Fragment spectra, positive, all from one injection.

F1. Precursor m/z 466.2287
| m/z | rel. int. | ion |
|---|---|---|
| 155.0704 | 100 | C8H11O3+ |
| 87.0442 | 71 | C4H7O2+ |
| 259.1177 | 38 | C12H19O6+ |
| 173.0811 | 34 | C8H13O4+ |
| 191.0915 | 20 | C8H15O5+ |
| 277.1283 | 16 | C12H21O7+ (loss of C8H15NO4) |
| 105.0547 | 13 | C4H9O3+ |
| 345.1549 | 9 | C16H25O8+ (loss of C4H11NO3) |
| 241.1062 | 8 | C12H17O5+ |
| 363.1651 | 5 | C16H27O9+ (loss of C4H9NO2) |
ID: [M+NH4]+ of C20H32O11, probably CC(O)CC(=O)OC(C)CC(=O)OC(C)CC(=O)OC(C)CC(=O)OC(C)CC(=O)O. Class: Carboxylic acids and derivatives. Eluted at 7.3 min.
Possible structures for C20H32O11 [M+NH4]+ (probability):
  CC(O)CC(=O)OC(C)CC(=O)OC(C)CC(=O)OC(C)CC(=O)OC(C)CC(=O)O: 0.73
  something else: 0.27

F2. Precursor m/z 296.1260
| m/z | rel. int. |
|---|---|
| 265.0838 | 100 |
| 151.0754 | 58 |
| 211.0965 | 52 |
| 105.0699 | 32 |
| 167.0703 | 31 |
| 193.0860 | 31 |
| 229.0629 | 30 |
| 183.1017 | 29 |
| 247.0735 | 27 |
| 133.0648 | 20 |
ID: Precursor loses CH5N to 265.0838. Ranked ion formulas (unconfirmed): C11H23NO6P+ (92% of fragment height). Assuming C11H23NO6P+: assigned ions: 265.0838 C10H18O6P+, 247.0735 C10H16O5P+, 229.0629 C10H14O4P+, 193.0860 C11H13O3+, 183.1017 C10H15O3+, 167.0703 C9H11O3+, 151.0754 C9H11O2+, 133.0648 C9H9O+, 105.0699 C8H9+. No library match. Eluted at 7.7 min.

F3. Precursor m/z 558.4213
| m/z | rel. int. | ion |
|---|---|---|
| 117.0911 | 100 | C6H13O2+ |
| 175.1331 | 39 | C9H19O3+ |
| 233.1749 | 15 | C12H25O4+ |
| 115.0755 | 13 | C6H11O2+ |
| 99.0804 | 5 | C6H11O+ |
ID: Tentatively PPG (9), CC(O)COC(C)COC(C)COC(C)COC(C)COC(C)COC(C)COC(C)COC(C)CO (C27H56O10, [M+NH4]+). Class: Organooxygen compounds. Eluted at 8.6 min.
Possible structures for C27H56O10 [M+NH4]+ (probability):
  PPG (9), CC(O)COC(C)COC(C)COC(C)COC(C)COC(C)COC(C)COC(C)COC(C)CO: 0.65
  something else: 0.35

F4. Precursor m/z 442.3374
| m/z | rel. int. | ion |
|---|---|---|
| 117.0911 | 100 | C6H13O2+ |
| 175.1330 | 41 | C9H19O3+ |
| 233.1748 | 12 | C12H25O4+ |
| 425.3106 | 11 | C21H45O8+ (loss of NH3) |
| 115.0754 | 10 | C6H11O2+ |
| 407.1696 | 10 |  |
| 347.1493 | 8 |  |
| 393.1530 | 8 |  |
| 329.1382 | 7 |  |
| 375.1438 | 7 |  |
ID: [M+NH4]+ of C21H44O8; a weak lead is PPG (7), CC(O)COC(C)COC(C)COC(C)COC(C)COC(C)COC(C)CO or something close to it. A better scan would help confirm this. Eluted at 7.1 min.
Possible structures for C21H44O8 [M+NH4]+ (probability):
  PPG (7), CC(O)COC(C)COC(C)COC(C)COC(C)COC(C)COC(C)CO: 0.07
  OCCCOCCCOCCCOCCCOCCCOCCCOCCCO: 0.03
  something else: 0.90

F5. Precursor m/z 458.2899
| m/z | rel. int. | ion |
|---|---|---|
| 458.2904 | 100 | C27H40NO5+ (precursor) |
| 315.1593 | 30 | C19H23O4+ (loss of C8H17NO) |
| 297.1487 | 28 | C19H21O3+ (loss of C8H19NO2) |
| 269.1539 | 25 | C18H21O2+ (loss of C9H19NO3) |
| 145.1013 | 21 | C11H13+ |
| 95.0856 | 19 | C7H11+ |
| 333.1700 | 17 | C19H25O5+ (loss of C8H15N) |
| 157.1012 | 17 | C12H13+ |
| 251.1437 | 16 | C18H19O+ |
| 161.0963 | 15 | C11H13O+ |
ID: Composition C27H40NO5+; not identified further. A better scan would help confirm this. Eluted at 7.0 min.

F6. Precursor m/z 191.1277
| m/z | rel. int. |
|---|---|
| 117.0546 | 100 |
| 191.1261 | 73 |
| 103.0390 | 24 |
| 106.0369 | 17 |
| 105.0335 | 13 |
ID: Ranked ion formulas (unconfirmed): C9H19O4+ (67% of fragment height). Top candidate: [M+H]+ of C9H18O4. Assuming C9H19O4+: fragments: 117.0546 C5H9O3+, 103.0390 C4H7O3+. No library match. Eluted at 7.2 min.

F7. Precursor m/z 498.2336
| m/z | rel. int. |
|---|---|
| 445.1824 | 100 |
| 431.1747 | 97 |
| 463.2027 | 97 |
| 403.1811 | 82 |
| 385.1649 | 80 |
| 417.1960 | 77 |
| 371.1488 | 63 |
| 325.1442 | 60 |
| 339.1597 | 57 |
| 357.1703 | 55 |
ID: Likely formula C24H32O10 ([M+NH4]+, ion C24H36NO10+). Eluted at 6.9 min.

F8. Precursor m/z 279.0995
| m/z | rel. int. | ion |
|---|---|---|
| 229.0628 | 100 | C11H14ClO3+ (loss of CH6O2) |
| 193.0860 | 39 | C11H13O3+ (loss of CH7ClO2) |
| 133.0648 | 28 | C9H9O+ (loss of C3H11ClO4) |
| 169.0415 | 26 | C9H10ClO+ (loss of C3H10O4) |
| 105.0699 | 23 | C8H9+ (loss of C4H11ClO5) |
| 151.0755 | 18 | C9H11O2+ (loss of C3H9ClO3) |
| 135.0208 | 12 | C5H8ClO2+ (loss of C7H12O3) |
| 211.0964 | 12 | C11H15O4+ (loss of CH5ClO) |
| 167.0705 | 11 | C9H11O3+ (loss of C3H9ClO2) |
| 247.0741 | 11 | C11H16ClO4+ (loss of CH4O) |
ID: Tentative composition C12H20ClO5+. Eluted at 8.4 min.

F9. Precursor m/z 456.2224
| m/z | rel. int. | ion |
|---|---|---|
| 265.2722 | 100 |  |
| 407.1702 | 73 | C21H27O8+ (loss of CH7NO) |
| 389.1596 | 68 | C21H25O7+ (loss of CH9NO2) |
| 361.1648 | 63 | C20H25O6+ (loss of C2H9NO3) |
| 264.2683 | 59 |  |
| 203.1064 | 57 | C13H15O2+ |
| 421.1815 | 56 |  |
| 329.1385 | 46 | C19H21O5+ (loss of C3H13NO4) |
| 347.1495 | 42 | C19H23O6+ (loss of C3H11NO3) |
| 379.1763 | 41 | C20H27O7+ (loss of C2H7NO2) |
ID: Likely formula C22H30O9 ([M+NH4]+, ion C22H34NO9+). Eluted at 7.9 min.

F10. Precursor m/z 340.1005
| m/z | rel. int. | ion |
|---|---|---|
| 105.0336 | 100 | C7H5O+ |
| 340.1008 | 19 | C19H18NO3S+ (precursor) |
| 95.0493 | 6 | C6H7O+ |
| 322.2534 | 5 |  |
ID: Tentative composition C19H18NO3S+. Eluted at 8.4 min.

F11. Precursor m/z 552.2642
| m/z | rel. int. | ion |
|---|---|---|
| 155.0704 | 100 | C8H11O3+ |
| 87.0442 | 41 | C4H7O2+ |
| 259.1178 | 28 | C12H19O6+ |
| 173.0811 | 23 | C8H13O4+ |
| 345.1549 | 13 | C16H25O8+ |
| 191.0915 | 12 | C8H15O5+ |
| 277.1285 | 10 | C12H21O7+ |
| 241.1068 | 9 | C12H17O5+ |
| 363.1647 | 7 | C16H27O9+ (loss of C8H15NO4) |
| 105.0548 | 6 | C4H9O3+ |
ID: [M+NH4]+ of C24H38O13, probably CC(O)CC(=O)OC(C)CC(=O)OC(C)CC(=O)OC(C)CC(=O)OC(C)CC(=O)OC(C)CC(=O)O. Class: Carboxylic acids and derivatives. Eluted at 8.2 min.
Possible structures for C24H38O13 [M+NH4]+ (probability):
  CC(O)CC(=O)OC(C)CC(=O)OC(C)CC(=O)OC(C)CC(=O)OC(C)CC(=O)OC(C)CC(=O)O: 0.76
  something else: 0.24

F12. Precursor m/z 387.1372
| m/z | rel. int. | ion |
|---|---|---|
| 105.0336 | 100 | C7H5O+ |
| 148.0757 | 34 | C9H10NO+ |
| 176.0529 | 32 | C10H10NS+ |
| 298.0898 | 21 | C17H16NO2S+ (loss of C3H7NO2) |
| 205.0319 | 13 | C11H9O2S+ (loss of C9H14N2O2) |
| 122.0601 | 10 | C7H8NO+ |
| 217.0979 | 10 | C12H13N2O2+ (loss of C8H10O2S) |
| 326.0846 | 10 | C18H16NO3S+ (loss of C2H7NO) |
| 280.0793 | 10 | C17H14NOS+ (loss of C3H9NO3) |
| 174.0551 | 8 | C10H8NO2+ |
ID: Likely formula C20H22N2O4S ([M+H]+, ion C20H23N2O4S+). Eluted at 7.1 min.

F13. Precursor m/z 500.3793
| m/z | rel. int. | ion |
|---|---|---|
| 117.0910 | 100 | C6H13O2+ |
| 175.1330 | 42 | C9H19O3+ |
| 233.1748 | 16 | C12H25O4+ |
| 115.0754 | 12 | C6H11O2+ |
| 483.3519 | 5 | C24H51O9+ (loss of NH3) |
ID: [M+NH4]+ of C24H50O9, probably PPG (8), CC(O)COC(C)COC(C)COC(C)COC(C)COC(C)COC(C)COC(C)CO. Class: Organooxygen compounds. Eluted at 7.9 min.
Possible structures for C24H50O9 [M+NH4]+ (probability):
  PPG (8), CC(O)COC(C)COC(C)COC(C)COC(C)COC(C)COC(C)COC(C)CO: 0.75
  OCCCOCCCOCCCOCCCOCCCOCCCOCCCOCCCO: 0.05
  CC(O)COC(C)COC(C)COC(C)COCC(C)OCC(C)OCC(C)OCC(C)O: 0.04
  something else: 0.16

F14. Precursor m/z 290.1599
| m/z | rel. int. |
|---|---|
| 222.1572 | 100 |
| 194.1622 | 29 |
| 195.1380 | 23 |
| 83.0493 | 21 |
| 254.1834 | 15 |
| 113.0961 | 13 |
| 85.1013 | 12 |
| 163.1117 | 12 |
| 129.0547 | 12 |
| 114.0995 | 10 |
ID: Likely formula C13H20O6 ([M+NH4]+, ion C13H24NO6+). Eluted at 8.1 min.

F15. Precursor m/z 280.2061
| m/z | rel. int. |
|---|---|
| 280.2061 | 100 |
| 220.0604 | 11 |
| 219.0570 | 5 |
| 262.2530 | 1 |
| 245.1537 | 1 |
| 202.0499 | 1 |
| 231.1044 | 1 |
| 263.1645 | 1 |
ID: Tentative composition C20H26N+. A better scan would help confirm this. Eluted at 8.5 min.

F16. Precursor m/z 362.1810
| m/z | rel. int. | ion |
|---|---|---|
| 155.0704 | 100 | C8H11O3+ |
| 345.1546 | 22 | C16H25O8+ (loss of NH3) |
| 259.1178 | 19 | C12H19O6+ (loss of C4H9NO2) |
| 87.0442 | 19 | C4H7O2+ |
| 173.0811 | 11 | C8H13O4+ (loss of C8H15NO4) |
| 241.1065 | 9 | C12H17O5+ (loss of C4H11NO3) |
ID: Tentatively CC1CC(=O)OC(C)CC(=O)OC(C)CC(=O)OC(C)CC(=O)O1 (C16H24O8, [M+NH4]+). Eluted at 8.2 min.
Possible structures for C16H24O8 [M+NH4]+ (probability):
  CC1CC(=O)OC(C)CC(=O)OC(C)CC(=O)OC(C)CC(=O)O1: 0.53
  something else: 0.47

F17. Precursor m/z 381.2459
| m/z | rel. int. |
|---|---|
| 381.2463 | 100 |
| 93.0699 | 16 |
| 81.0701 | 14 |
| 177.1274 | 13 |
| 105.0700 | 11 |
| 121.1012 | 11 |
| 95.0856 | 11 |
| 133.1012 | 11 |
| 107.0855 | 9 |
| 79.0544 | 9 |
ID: Ranked ion formulas (unconfirmed): C22H37O3S+ (100% of fragment height). Assuming C22H37O3S+: peaks explained: 177.1274 C12H17O+, 133.1012 C10H13+, 121.1012 C9H13+, 107.0855 C8H11+, 105.0700 C8H9+, 95.0856 C7H11+, 93.0699 C7H9+, 81.0701 C6H9+, 79.0544 C6H7+. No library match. Eluted at 8.0 min.

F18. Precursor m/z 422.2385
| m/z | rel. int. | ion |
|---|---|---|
| 277.2164 | 100 | C18H29O2+ (loss of CH7NO7) |
| 387.1818 | 29 |  |
| 369.2650 | 29 |  |
| 295.2270 | 29 | C18H31O3+ (loss of CH5NO6) |
| 387.2748 | 23 |  |
| 405.1953 | 23 |  |
| 359.1869 | 18 |  |
| 121.1012 | 16 | C9H13+ |
| 155.0704 | 16 | C8H11O3+ |
| 95.0856 | 16 | C7H11+ |
ID: Tentative composition C19H36NO9+. This ion alone may not settle the call. Eluted at 7.6 min.

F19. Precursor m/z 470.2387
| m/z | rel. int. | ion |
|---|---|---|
| 295.2270 | 100 | C18H31O3+ (loss of C5H5NO6) |
| 435.2096 | 46 |  |
| 277.2163 | 44 | C18H29O2+ (loss of C5H7NO7) |
| 357.1698 | 42 | C21H25O5+ (loss of C2H11NO4) |
| 375.1812 | 37 | C21H27O6+ (loss of C2H9NO3) |
| 417.1909 | 37 | C23H29O7+ (loss of 2 H2O + NH3) |
| 403.1808 | 36 |  |
| 375.1431 | 34 | C20H23O7+ (loss of C3H13NO2) |
| 343.1544 | 32 | C20H23O5+ (loss of C3H13NO4) |
| 421.1393 | 32 |  |
ID: Likely formula C23H32O9 ([M+NH4]+, ion C23H36NO9+). Eluted at 7.5 min.

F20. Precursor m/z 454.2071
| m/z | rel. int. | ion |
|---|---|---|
| 419.1651 | 100 |  |
| 359.1491 | 72 | C20H23O6+ (loss of C2H9NO3) |
| 387.1417 | 65 |  |
| 405.1533 | 63 |  |
| 437.1779 | 63 |  |
| 341.1382 | 59 | C20H21O5+ (loss of C2H11NO4) |
| 401.1589 | 58 | C22H25O7+ (loss of 2 H2O + NH3) |
| 373.1642 | 57 | C21H25O6+ (loss of CH7NO3) |
| 313.1440 | 50 | C19H21O4+ (loss of C3H11NO5) |
| 391.1751 | 50 | C21H27O7+ (loss of CH5NO2) |
ID: Composition C22H32NO9+; not identified further. Eluted at 6.9 min.

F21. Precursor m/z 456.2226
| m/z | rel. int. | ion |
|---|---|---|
| 421.1901 | 100 |  |
| 389.1613 | 83 |  |
| 361.1652 | 78 | C20H25O6+ (loss of C2H9NO3) |
| 407.1768 | 72 |  |
| 343.1542 | 70 | C20H23O5+ (loss of C2H11NO4) |
| 403.1721 | 65 |  |
| 329.1385 | 61 | C19H21O5+ (loss of C3H13NO4) |
| 301.1438 | 61 |  |
| 375.1807 | 56 | C21H27O6+ (loss of CH7NO3) |
| 283.1331 | 55 |  |
ID: Likely formula C22H30O9 ([M+NH4]+, ion C22H34NO9+). Eluted at 7.1 min.

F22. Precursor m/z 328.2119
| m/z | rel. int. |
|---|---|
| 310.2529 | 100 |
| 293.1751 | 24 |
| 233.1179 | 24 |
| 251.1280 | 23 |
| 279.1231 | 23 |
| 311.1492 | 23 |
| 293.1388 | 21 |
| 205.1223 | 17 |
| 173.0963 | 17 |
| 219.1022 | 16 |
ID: Likely formula C17H26O5 ([M+NH4]+, ion C17H30NO5+). Eluted at 8.3 min.

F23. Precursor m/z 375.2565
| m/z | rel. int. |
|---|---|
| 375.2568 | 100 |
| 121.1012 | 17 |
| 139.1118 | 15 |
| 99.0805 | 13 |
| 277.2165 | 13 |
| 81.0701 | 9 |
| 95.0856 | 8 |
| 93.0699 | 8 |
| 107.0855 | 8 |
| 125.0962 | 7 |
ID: Ranked ion formulas (unconfirmed): C20H39O4S+ (100% of fragment height). Top candidate: [M+H]+ of C20H38O4S. Assuming C20H39O4S+: fragments: 277.2165 C18H29O2+, 139.1118 C9H15O+, 125.0962 C8H13O+, 121.1012 C9H13+, 107.0855 C8H11+, 99.0805 C6H11O+, 95.0856 C7H11+, 93.0699 C7H9+, 81.0701 C6H9+. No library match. Eluted at 7.1 min.

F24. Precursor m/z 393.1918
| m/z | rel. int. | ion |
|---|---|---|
| 221.1539 | 100 | C14H21O2+ (loss of C7H8O5) |
| 193.1588 | 37 | C13H21O+ |
| 99.0805 | 23 | C6H11O+ |
| 95.0856 | 20 | C7H11+ |
| 123.0805 | 20 | C8H11O+ |
| 81.0701 | 19 | C6H9+ |
| 361.1689 | 18 |  |
| 239.1645 | 18 | C14H23O3+ (loss of C7H6O4) |
| 375.1805 | 17 | C21H27O6+ (loss of H2O) |
| 119.0856 | 17 | C9H11+ |
ID: Tentative composition C21H29O7+. Eluted at 7.9 min.

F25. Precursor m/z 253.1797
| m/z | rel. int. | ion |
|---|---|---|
| 253.1791 | 100 | C15H25O3+ (precursor) |
| 221.1538 | 42 | C14H21O2+ (loss of CH4O) |
| 193.1223 | 19 | C12H17O2+ (loss of C3H8O) |
| 193.0860 | 17 |  |
| 151.0755 | 17 | C9H11O2+ (loss of C6H14O) |
| 119.0856 | 14 | C9H11+ (loss of C6H14O3) |
| 235.1327 | 14 |  |
| 179.1430 | 14 | C12H19O+ (loss of C3H6O2) |
| 193.1586 | 13 | C13H21O+ (loss of C2H4O2) |
| 221.1189 | 12 |  |
ID: Likely formula C15H24O3 ([M+H]+, ion C15H25O3+). Eluted at 7.3 min.

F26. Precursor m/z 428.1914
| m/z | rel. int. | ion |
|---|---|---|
| 393.1923 | 100 |  |
| 393.1530 | 88 |  |
| 333.1333 | 84 | C18H21O6+ (loss of C2H9NO3) |
| 361.1279 | 77 | C19H21O7+ (loss of CH9NO2) |
| 379.1388 | 75 | C19H23O8+ (loss of CH7NO) |
| 315.1595 | 74 | C19H23O4+ (loss of CH7NO5) |
| 375.1812 | 71 |  |
| 361.1656 | 69 |  |
| 411.1589 | 62 |  |
| 333.1702 | 61 | C19H25O5+ (loss of CH5NO4) |
ID: Likely formula C20H26O9 ([M+NH4]+, ion C20H30NO9+). Eluted at 7.0 min.

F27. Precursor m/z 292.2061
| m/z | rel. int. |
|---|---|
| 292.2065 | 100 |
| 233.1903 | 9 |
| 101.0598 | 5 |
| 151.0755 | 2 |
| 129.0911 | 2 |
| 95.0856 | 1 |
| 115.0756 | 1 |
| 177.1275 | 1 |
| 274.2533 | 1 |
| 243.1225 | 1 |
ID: By mass alone: 129.0911 C7H13O2+, 115.0756 C6H11O2+, 101.0598 C5H9O2+, 95.0856 C7H11+. Formula: undetermined. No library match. Eluted at 8.5 min.

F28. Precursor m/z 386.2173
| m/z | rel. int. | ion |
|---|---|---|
| 224.1647 | 100 | C13H22NO2+ (loss of C6H10O5) |
| 206.1541 | 62 | C13H20NO+ (loss of C6H12O6) |
| 193.1418 | 21 |  |
| 194.1446 | 20 |  |
| 294.1701 | 11 | C16H24NO4+ (loss of C3H8O3) |
| 164.1072 | 10 | C10H14NO+ |
| 192.1384 | 9 | C12H18NO+ (loss of C7H14O6) |
| 195.1475 | 8 |  |
| 120.0526 | 7 |  |
| 119.0493 | 6 | C8H7O+ |
ID: Likely formula C19H31NO7 ([M+H]+, ion C19H32NO7+). A better scan would help confirm this. Eluted at 7.9 min.

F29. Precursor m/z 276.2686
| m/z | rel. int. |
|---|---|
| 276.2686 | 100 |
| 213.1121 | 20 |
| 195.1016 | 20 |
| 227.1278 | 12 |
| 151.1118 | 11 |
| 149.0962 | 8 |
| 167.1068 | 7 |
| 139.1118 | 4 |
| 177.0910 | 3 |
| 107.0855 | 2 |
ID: Tentative composition C19H34N+. A better scan would help confirm this. Eluted at 7.9 min.

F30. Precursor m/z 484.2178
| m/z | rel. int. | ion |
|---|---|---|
| 449.1722 | 100 |  |
| 389.1582 | 91 |  |
| 417.1475 | 87 |  |
| 371.1486 | 74 | C21H23O6+ (loss of C2H11NO4) |
| 435.1647 | 72 | C22H27O9+ (loss of CH7NO) |
| 357.1332 | 65 | C20H21O6+ (loss of C3H13NO4) |
| 329.1385 | 59 |  |
| 311.1284 | 59 |  |
| 145.1014 | 56 | C11H13+ |
| 467.1872 | 56 |  |
ID: Likely formula C23H30O10 ([M+NH4]+, ion C23H34NO10+). Eluted at 7.3 min.

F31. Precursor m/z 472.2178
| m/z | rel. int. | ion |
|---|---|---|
| 423.1627 | 100 |  |
| 405.1501 | 100 |  |
| 377.1597 | 98 | C20H25O7+ (loss of C2H9NO3) |
| 345.1336 | 88 | C19H21O6+ (loss of C3H13NO4) |
| 437.1744 | 88 |  |
| 299.1283 | 71 |  |
| 359.1485 | 69 | C20H23O6+ (loss of C2H11NO4) |
| 285.1125 | 64 |  |
| 317.1385 | 61 |  |
| 391.1769 | 56 |  |
ID: Tentative composition C22H34NO10+. This ion alone may not settle the call. Eluted at 7.7 min.

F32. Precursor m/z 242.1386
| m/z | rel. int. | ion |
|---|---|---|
| 149.0598 | 100 | C9H9O2+ (loss of C3H11NO2) |
| 105.0335 | 19 | C7H5O+ (loss of C5H15NO3) |
ID: Tentatively 2-(2-methoxyethoxy)ethyl benzoate, COCCOCCOC(=O)c1ccccc1 (C12H16O4, [M+NH4]+). Eluted at 7.6 min.
Possible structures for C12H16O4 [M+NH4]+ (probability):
  2-(2-methoxyethoxy)ethyl benzoate, COCCOCCOC(=O)c1ccccc1: 0.69
  something else: 0.31

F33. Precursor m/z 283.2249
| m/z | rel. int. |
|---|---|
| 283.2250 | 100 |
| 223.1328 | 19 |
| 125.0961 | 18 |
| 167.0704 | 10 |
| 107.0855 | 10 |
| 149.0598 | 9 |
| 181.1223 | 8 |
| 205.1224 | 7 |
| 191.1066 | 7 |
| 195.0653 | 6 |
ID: By mass alone: 125.0961 C8H13O+, 107.0855 C8H11+. Formula: undetermined. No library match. Eluted at 8.1 min.

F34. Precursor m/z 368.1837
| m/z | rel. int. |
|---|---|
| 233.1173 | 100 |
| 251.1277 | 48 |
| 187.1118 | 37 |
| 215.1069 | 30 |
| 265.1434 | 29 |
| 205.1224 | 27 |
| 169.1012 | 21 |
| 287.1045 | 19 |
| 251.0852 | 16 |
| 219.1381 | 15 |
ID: Likely calcium adduct ion: CaC14H31N3O4Na+. Eluted at 8.0 min.

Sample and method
Source given for the study: environmental samples
Acquired on: Q Exactive
Study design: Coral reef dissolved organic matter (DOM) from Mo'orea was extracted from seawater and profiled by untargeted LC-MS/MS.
Material: seawater DOM (PPL extract)
Method: Q Exactive LC-MS/MS, PPL extract
Setting: coral reef, Mo'orea
Project: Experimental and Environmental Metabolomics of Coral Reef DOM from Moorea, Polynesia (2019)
